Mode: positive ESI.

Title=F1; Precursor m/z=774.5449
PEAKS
104.1070;1327 [C5H14NO+]
168.0784;1782
184.0732;9999
185.0763;543
480.3816;1903
481.3857;450
774.5445;888 [C43H78NNaO7P+ precursor]
END
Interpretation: Best ion formula, uncertain: C43H78NNaO7P+. Another ion of the same compound would help confirm this. (p = 0.63). Retention 24.9 min.

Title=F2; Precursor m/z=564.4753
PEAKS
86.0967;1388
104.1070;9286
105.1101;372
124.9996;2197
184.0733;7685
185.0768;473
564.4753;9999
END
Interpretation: Formula candidates: C31H67NO5P+ 0.19. By mass alone: 104.1070 C5H14NO+, 86.0967 C5H12N+. Retention 24.5 min.

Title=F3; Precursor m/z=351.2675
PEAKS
93.0698;4941 [C7H9+]
95.0852;5336 [C7H11+]
105.0697;7450 [C8H9+]
109.1007;4914 [C8H13+]
119.0851;9999 [C9H11+]
121.1012;5107 [C9H13+]
126.0543;9970
145.1006;5200 [C11H13+]
161.0955;4899 [C11H13O+]
351.2672;6728 [C25H35O+ precursor]
END
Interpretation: Best ion formula, uncertain: C25H35O+. (p = 0.90). Retention 17.0 min.

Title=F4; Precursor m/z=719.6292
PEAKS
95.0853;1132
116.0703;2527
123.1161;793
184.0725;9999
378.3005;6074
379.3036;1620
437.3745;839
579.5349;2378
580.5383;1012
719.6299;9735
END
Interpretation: By mass alone: 123.1161 C9H15+, 116.0703 C5H10NO2+, 95.0853 C7H11+. Retention 18.3 min.

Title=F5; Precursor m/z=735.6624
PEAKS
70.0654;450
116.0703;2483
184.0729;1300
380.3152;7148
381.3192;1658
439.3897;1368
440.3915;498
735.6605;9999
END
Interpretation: By mass alone: 116.0703 C5H10NO2+, 70.0654 C4H8N+. Retention 20.6 min.

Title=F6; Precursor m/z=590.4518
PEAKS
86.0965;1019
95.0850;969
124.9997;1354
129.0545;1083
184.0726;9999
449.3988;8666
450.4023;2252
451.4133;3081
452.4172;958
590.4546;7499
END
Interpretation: By mass alone: 129.0545 C6H9O3+, 95.0850 C7H11+, 86.0965 C5H12N+. Retention 16.9 min.

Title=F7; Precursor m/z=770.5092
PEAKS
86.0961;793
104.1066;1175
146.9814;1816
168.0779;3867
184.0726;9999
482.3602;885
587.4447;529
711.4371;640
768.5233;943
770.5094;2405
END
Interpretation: By mass alone: 104.1066 C5H14NO+, 86.0961 C5H12N+. Retention 18.1 min.

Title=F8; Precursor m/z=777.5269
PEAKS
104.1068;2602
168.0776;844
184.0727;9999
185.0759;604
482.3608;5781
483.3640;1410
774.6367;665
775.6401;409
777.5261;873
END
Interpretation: A weak lead: PC 36:7, C44H74NO8P, [M+H]+. What was isolated is the M+1 isotope of that ion. (p = 0.69). Retention 18.0 min.

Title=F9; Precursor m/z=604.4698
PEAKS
86.0962;951 [C5H12N+]
97.1009;318
124.9993;749 [C2H6O4P+]
166.0621;344
184.0727;9999
185.0750;597
463.4159;344
604.4704;6757 [C33H67NO6P+ precursor]
END
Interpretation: Likely formula C33H66NO6P ([M+H]+, ion C33H67NO6P+). (p = 0.72). Retention 17.8 min.

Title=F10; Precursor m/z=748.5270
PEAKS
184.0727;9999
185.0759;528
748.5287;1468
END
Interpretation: Best ion formula, uncertain: C43H75NO7P+. (p = 0.71). Retention 18.3 min.

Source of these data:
Source: Dictyonella (sponge)
Method: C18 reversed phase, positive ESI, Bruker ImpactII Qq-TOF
Extract: dichloromethane-methanol (1:1)
Setting: Solomon Islands
Material: frozen sponge tissue
Data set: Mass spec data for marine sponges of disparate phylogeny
Keywords: Marine sponge, Natural products
MassIVE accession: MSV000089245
